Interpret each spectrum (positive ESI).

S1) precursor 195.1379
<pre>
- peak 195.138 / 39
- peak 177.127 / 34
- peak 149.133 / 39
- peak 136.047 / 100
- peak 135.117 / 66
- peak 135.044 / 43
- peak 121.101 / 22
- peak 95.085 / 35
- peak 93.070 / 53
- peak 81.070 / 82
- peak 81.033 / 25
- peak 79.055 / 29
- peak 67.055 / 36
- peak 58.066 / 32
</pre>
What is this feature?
Ion formula C12H19O2+; adduct and structure open. Retention 6.7 min.
Peak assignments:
- 67.055 C5H7+ (loss of C7H12O2)
- 79.055 C6H7+ (loss of C6H12O2)
- 81.033 C5H5O+ (loss of C7H14O)
- 81.070 C6H9+ (loss of C6H10O2)
- 93.070 C7H9+ (loss of C5H10O2)
- 95.085 C7H11+ (loss of C5H8O2)
- 121.101 C9H13+ (loss of C3H6O2)
- 135.117 C10H15+ (loss of C2H4O2)
- 149.133 C11H17+ (loss of CH2O2)
- 177.127 C12H17O+ (loss of H2O)
- 195.138 C12H19O2+ precursor

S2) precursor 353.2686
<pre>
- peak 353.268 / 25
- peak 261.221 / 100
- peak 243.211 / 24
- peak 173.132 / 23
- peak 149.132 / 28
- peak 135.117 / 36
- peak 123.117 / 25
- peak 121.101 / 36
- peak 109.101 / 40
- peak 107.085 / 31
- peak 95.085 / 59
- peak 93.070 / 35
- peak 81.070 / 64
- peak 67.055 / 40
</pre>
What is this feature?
A weak lead: MG 18:3, C21H36O4, [M+H]+. Retention 6.1 min.
Peak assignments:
- 67.055 C5H7+
- 81.070 C6H9+
- 93.070 C7H9+
- 95.085 C7H11+
- 107.085 C8H11+
- 109.101 C8H13+
- 121.101 C9H13+
- 123.117 C9H15+
- 135.117 C10H15+
- 149.132 C11H17+
- 173.132 C13H17+ (loss of C8H20O4)
- 243.211 C18H27+ (loss of C3H10O4)
- 261.221 C18H29O+ (loss of C3H8O3)
- 353.268 C21H37O4+ precursor

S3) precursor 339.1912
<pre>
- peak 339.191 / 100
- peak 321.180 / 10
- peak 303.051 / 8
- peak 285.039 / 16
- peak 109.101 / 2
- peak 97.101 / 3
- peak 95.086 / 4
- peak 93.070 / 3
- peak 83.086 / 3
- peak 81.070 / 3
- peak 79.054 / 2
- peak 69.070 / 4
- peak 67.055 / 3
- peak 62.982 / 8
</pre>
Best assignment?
Neutral losses: H2O to 321.180. Small ions: 109.101 C8H13+, 97.101 C7H13+, 95.086 C7H11+, 93.070 C7H9+, 83.086 C6H11+, 81.070 C6H9+, 79.054 C6H7+, 69.070 C5H9+. No formula scored well. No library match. Retention 6.0 min.

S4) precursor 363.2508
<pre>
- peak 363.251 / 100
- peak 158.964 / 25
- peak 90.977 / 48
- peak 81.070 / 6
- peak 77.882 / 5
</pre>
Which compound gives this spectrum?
Ion formula C20H36NaO4+; adduct and structure open. This scan alone may not settle the call. Retention 6.8 min.

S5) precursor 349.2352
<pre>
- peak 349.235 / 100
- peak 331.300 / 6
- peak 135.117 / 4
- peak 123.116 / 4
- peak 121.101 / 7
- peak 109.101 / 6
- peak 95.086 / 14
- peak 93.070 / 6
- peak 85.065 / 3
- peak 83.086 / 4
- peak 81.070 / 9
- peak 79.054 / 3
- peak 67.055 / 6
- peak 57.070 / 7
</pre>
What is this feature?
Ion C19H34NaO4+, likely [M+Na]+ of C19H34O4; structure open. Retention 6.2 min.
Peak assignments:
- 57.070 C4H9+
- 67.055 C5H7+
- 79.054 C6H7+
- 81.070 C6H9+
- 83.086 C6H11+
- 85.065 C5H9O+
- 93.070 C7H9+
- 95.086 C7H11+
- 109.101 C8H13+
- 121.101 C9H13+
- 123.116 C9H15+
- 135.117 C10H15+
- 349.235 C19H34NaO4+ precursor

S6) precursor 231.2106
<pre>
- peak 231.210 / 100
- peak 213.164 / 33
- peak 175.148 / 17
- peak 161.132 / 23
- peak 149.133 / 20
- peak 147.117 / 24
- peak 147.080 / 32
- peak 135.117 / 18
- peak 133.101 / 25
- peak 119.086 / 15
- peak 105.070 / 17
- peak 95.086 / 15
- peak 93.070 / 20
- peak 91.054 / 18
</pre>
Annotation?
Ion formula C17H27+; adduct and structure open. Retention 6.6 min.
Peak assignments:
- 91.054 C7H7+ (loss of C10H20)
- 93.070 C7H9+ (loss of C10H18)
- 95.086 C7H11+ (loss of C10H16)
- 105.070 C8H9+ (loss of C9H18)
- 119.086 C9H11+ (loss of C8H16)
- 133.101 C10H13+ (loss of C7H14)
- 135.117 C10H15+ (loss of C7H12)
- 147.117 C11H15+ (loss of C6H12)
- 149.133 C11H17+ (loss of C6H10)
- 161.132 C12H17+ (loss of C5H10)
- 175.148 C13H19+ (loss of C4H8)
- 231.210 C17H27+ precursor

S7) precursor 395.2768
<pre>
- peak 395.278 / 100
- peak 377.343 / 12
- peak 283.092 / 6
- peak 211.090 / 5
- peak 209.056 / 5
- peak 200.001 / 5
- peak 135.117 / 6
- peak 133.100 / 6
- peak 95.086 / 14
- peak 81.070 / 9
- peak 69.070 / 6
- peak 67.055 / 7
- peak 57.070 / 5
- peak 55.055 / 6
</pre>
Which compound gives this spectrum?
Best ion formula, uncertain: C21H40NaO5+. This ion alone may not settle the call. Retention 6.1 min.
Peak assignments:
- 55.055 C4H7+
- 57.070 C4H9+
- 67.055 C5H7+
- 69.070 C5H9+
- 81.070 C6H9+
- 95.086 C7H11+
- 133.100 C10H13+
- 135.117 C10H15+
- 395.278 C21H40NaO5+ precursor

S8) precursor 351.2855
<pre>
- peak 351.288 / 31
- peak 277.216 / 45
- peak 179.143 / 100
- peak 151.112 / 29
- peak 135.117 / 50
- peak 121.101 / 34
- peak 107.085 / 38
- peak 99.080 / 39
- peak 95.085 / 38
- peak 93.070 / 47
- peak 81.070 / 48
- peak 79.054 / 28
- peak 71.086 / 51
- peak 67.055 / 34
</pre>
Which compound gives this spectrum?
Small ions: 151.112 C10H15O+, 135.117 C10H15+, 121.101 C9H13+, 107.085 C8H11+, 99.080 C6H11O+, 95.085 C7H11+, 93.070 C7H9+, 81.070 C6H9+, 79.054 C6H7+, 71.086 C5H11+, 67.055 C5H7+. Ranked ion formulas (unconfirmed): C17H39N2O5+, score 0.09. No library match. Retention 6.1 min.

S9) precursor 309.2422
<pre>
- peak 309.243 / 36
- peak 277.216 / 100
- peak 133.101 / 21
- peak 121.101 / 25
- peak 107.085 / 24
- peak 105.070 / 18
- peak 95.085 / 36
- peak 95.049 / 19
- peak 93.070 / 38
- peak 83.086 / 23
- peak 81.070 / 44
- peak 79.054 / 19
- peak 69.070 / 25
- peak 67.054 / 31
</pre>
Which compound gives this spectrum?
Likely the lipid FA 18:3;O methyl ester (C19H32O3, [M+H]+). Retention 6.6 min.
Peak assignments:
- 67.054 C5H7+
- 69.070 C5H9+
- 79.054 C6H7+
- 81.070 C6H9+
- 83.086 C6H11+
- 93.070 C7H9+
- 95.049 C6H7O+
- 95.085 C7H11+
- 105.070 C8H9+
- 107.085 C8H11+
- 121.101 C9H13+ (loss of C10H20O3)
- 133.101 C10H13+ (loss of C9H20O3)
- 277.216 C18H29O2+ (loss of CH4O)
- 309.243 C19H33O3+ precursor

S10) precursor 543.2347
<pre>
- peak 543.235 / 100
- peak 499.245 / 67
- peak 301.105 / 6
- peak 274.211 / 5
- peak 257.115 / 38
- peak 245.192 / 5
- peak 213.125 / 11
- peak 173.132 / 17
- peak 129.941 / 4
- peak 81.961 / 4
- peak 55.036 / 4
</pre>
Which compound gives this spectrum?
Neutral losses: CO2 to 499.245. Small ions: 173.132 C13H17+. Ranked ion formulas (unconfirmed): C31H36NaO7+, score 0.38. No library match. Retention 6.3 min.

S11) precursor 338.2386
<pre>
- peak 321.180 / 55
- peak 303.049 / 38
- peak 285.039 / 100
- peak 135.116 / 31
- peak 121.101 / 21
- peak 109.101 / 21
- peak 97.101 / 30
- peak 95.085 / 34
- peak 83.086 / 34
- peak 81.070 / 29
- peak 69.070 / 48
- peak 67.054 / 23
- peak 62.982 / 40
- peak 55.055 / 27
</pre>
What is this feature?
Small ions: 135.116 C10H15+, 121.101 C9H13+, 109.101 C8H13+, 97.101 C7H13+, 95.085 C7H11+, 83.086 C6H11+, 81.070 C6H9+, 69.070 C5H9+, 67.054 C5H7+, 55.055 C4H7+. No formula scored well. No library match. Retention 6.0 min.

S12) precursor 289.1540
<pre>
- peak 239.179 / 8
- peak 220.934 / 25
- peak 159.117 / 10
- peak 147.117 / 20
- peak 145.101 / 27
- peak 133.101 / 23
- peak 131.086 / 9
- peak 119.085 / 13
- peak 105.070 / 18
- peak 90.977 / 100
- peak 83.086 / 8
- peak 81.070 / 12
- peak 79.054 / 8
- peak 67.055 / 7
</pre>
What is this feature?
Best ion formula, uncertain: C12H27NaO4P+. This scan alone may not settle the call. Retention 6.3 min.

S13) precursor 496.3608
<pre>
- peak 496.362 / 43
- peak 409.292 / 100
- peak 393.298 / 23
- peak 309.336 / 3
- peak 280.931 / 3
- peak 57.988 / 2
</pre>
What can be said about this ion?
Best ion formula, uncertain: C26H51NNaO6+. This scan alone may not settle the call. Retention 6.7 min.
Peak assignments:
- 393.298 C22H42NaO4+ (loss of C4H9NO2)
- 409.292 C22H42NaO5+ (loss of C4H9NO)
- 496.362 C26H51NNaO6+ precursor

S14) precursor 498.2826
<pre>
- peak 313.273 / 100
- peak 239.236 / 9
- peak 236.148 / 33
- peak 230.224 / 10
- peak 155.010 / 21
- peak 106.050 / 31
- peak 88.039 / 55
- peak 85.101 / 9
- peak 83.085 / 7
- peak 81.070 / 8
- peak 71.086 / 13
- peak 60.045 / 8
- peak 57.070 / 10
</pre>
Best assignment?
A weak lead: LPS 16:0, C22H44NO9P, [M+H]+. Retention 6.2 min.
Peak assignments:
- 57.070 C4H9+
- 60.045 C2H6NO+
- 71.086 C5H11+
- 81.070 C6H9+
- 83.085 C6H11+
- 85.101 C6H13+
- 88.039 C3H6NO2+
- 106.050 C3H8NO3+
- 155.010 C3H8O5P+
- 239.236 C16H31O+
- 313.273 C19H37O3+ (loss of C3H8NO6P)

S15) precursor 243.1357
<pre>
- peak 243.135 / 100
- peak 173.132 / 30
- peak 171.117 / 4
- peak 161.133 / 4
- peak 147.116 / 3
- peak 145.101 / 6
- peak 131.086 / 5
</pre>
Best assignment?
Best ion formula, uncertain: C14H20NaO2+. This ion alone may not settle the call. Retention 6.1 min.
Peak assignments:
- 131.086 C10H11+ (loss of C4H9NaO2)
- 145.101 C11H13+ (loss of C3H7NaO2)
- 147.116 C11H15+ (loss of C3H5NaO2)
- 161.133 C12H17+ (loss of C2H3NaO2)
- 171.117 C13H15+ (loss of CH5NaO2)
- 173.132 C13H17+ (loss of CH3NaO2)
- 243.135 C14H20NaO2+ precursor

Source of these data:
Source given for the study: environmental samples
Mass spectrometer: Q Exactive
Method: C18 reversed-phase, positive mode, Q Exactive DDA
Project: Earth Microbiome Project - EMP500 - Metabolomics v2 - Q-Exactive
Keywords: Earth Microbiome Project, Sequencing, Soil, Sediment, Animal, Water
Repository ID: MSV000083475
